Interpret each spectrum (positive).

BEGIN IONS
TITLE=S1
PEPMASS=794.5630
55.0538 4 C4H7+
56.0490 3
57.0694 7 C4H9+
67.0537 12 C5H7+
69.0693 5 C5H9+
71.0723 8
71.0849 5 C5H11+
79.0535 4
81.0692 12 C6H9+
83.0848 5 C6H11+
86.0957 53 C5H12N+
93.0692 3
95.0847 13 C7H11+
97.1004 5 C7H13+
104.1063 3
109.1002 6 C8H13+
123.1158 4
124.9990 4
146.9808 100 C2H5NaO4P+
184.0722 15
343.1938 3
465.2360 2
478.3282 3
528.3420 3
589.5159 9 C38H69O4+
611.4984 24
735.4926 6
794.5657 3 C43H82NNaO8P+ precursor
END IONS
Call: C43H82NNaO8P+; most likely C43H82NO8P as [M+Na]+. No structure assigned. Class: Glycerophospholipids. (p = 0.81). RT = 13.8 min

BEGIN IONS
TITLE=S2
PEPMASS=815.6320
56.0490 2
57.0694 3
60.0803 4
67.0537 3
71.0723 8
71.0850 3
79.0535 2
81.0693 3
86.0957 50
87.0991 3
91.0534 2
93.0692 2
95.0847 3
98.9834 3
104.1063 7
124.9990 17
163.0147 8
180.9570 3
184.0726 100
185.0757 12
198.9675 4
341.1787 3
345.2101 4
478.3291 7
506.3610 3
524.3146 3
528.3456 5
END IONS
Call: Fragments with one fitting formula: 104.1063 C5H14NO+, 86.0957 C5H12N+. No confident formula. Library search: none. RT = 13.8 min

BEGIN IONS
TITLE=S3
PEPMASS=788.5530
55.0538 4 C4H7+
57.0694 3
60.0803 4
67.0537 7 C5H7+
69.0329 7 C4H5O+
69.0693 5 C5H9+
71.0724 6
79.0536 6 C6H7+
81.0692 8 C6H9+
83.0848 4 C6H11+
86.0957 51 C5H12N+
87.0991 5
91.0535 3
93.0691 5 C7H9+
95.0848 9 C7H11+
97.0641 5 C6H9O+
107.0848 4
109.1004 3
121.1004 4
124.9990 9
146.9809 66 C2H5NaO4P+
184.0726 100
185.0758 32
186.0770 31
187.0800 7
279.2676 12
605.4904 10 C41H65O3+
729.4830 11
END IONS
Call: Ion formula probably C44H80NNaO7P+. Class: Glycerophospholipids. (p = 0.89). RT = 13.8 min

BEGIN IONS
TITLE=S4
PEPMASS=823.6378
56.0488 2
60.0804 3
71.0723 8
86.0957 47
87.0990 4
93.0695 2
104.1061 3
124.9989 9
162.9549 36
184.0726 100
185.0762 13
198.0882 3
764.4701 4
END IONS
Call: Probably PC O-40:5, C48H88NO7P, as [M+H]+. What was isolated is the M+1 isotope of that ion. (p = 0.83). RT = 13.8 min

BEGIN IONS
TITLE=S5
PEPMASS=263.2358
55.0538 23 C4H7+
57.0694 27 C4H9+
67.0537 80 C5H7+
69.0693 26 C5H9+
71.0851 11 C5H11+
79.0537 20 C6H7+
81.0692 100 C6H9+
83.0848 18 C6H11+
85.0641 11 C5H9O+
91.0534 21 C7H7+
93.0691 37 C7H9+
95.0848 89 C7H11+
97.0640 9 C6H9O+
105.0691 24 C8H9+
107.0847 29 C8H11+
109.1004 56 C8H13+
111.0796 10 C7H11O+
119.0847 25 C9H11+
121.1003 25 C9H13+
123.1160 22 C9H15+
133.1004 29 C10H13+
135.1160 13 C10H15+
147.1159 23 C11H15+
161.1311 17 C12H17+
163.1470 10 C12H19+
175.1466 11 C13H19+
245.2254 34 C18H29+
263.2357 43 C18H31O+ precursor
END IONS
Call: Composition C18H31O+; not identified further. Class: Fatty Acyls. (p = 1.00). RT = 13.8 min

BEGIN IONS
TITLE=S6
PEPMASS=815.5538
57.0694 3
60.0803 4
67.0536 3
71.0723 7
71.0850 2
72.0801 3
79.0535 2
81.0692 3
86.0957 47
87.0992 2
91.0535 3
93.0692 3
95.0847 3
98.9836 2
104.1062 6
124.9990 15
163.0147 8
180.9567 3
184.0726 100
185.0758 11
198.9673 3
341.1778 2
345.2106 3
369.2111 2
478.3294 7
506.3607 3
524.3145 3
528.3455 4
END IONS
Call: Fragments with one fitting formula: 104.1062 C5H14NO+, 86.0957 C5H12N+. No confident formula. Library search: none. RT = 13.8 min

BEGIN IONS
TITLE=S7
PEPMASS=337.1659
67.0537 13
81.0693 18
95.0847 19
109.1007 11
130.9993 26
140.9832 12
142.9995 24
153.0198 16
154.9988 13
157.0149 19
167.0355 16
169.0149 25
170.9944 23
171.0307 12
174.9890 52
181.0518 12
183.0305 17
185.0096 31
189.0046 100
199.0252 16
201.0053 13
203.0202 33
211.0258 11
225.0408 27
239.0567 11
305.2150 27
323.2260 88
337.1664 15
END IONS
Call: Reads as nickel adduct ion (NiC18H31O2+). A better scan would help confirm this. (p = 0.93). RT = 13.8 min

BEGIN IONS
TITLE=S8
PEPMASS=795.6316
56.0492 5 C3H6N+
57.0695 11 C4H9+
67.0536 16 C5H7+
69.0693 8 C5H9+
71.0724 17
71.0850 6 C5H11+
72.0803 5 C4H10N+
79.0538 6 C6H7+
81.0693 14 C6H9+
83.0848 5 C6H11+
85.1006 6 C6H13+
86.0957 100 C5H12N+
87.0991 8
93.0692 7 C7H9+
95.0848 12 C7H11+
104.1062 10 C5H14NO+
109.1005 5 C8H13+
124.9990 12
146.9809 81 C2H5NaO4P+
163.0147 11
184.0724 40
343.1947 6
478.3274 9
528.3430 12
529.3491 6
612.4854 7
612.5669 15 C41H74NO2+
736.5536 7
END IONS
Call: Ion formula probably C44H89N2NaO6P+. (p = 0.68). RT = 13.8 min

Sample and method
Source: Homo sapiens
Mass spectrometer: Orbitrap Fusion Lumos
Preparation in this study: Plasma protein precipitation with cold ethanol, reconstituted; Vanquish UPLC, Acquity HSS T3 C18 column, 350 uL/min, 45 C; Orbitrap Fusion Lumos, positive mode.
Method: C18 HSS T3, positive mode
Group: suite 3 material B
Material: plasma (NIST RM 8231 suite)
Extract: cold ethanol protein precipitation
Data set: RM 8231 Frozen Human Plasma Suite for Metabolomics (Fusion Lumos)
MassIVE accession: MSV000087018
